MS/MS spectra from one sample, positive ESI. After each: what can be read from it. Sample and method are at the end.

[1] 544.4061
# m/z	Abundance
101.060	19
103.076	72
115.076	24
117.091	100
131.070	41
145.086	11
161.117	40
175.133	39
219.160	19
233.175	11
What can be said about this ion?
Fragments with one fitting formula: 161.117 C8H17O3+, 145.086 C7H13O3+, 131.070 C6H11O3+, 117.091 C6H13O2+, 115.076 C6H11O2+, 103.076 C5H11O2+, 101.060 C5H9O2+. It comes off at 7.7 min.

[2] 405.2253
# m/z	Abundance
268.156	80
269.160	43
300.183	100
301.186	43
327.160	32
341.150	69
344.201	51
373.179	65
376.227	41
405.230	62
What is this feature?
Not annotated. It comes off at 7.7 min.

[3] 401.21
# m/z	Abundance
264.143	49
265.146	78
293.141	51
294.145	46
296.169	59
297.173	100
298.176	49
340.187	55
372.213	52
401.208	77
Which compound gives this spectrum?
Not annotated. It comes off at 7.7 min.

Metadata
Source given for the study: environmental samples
Instrument: Q Exactive
Extract: solid-phase extraction (PPL)
Setting: coral reef, Moorea
Material: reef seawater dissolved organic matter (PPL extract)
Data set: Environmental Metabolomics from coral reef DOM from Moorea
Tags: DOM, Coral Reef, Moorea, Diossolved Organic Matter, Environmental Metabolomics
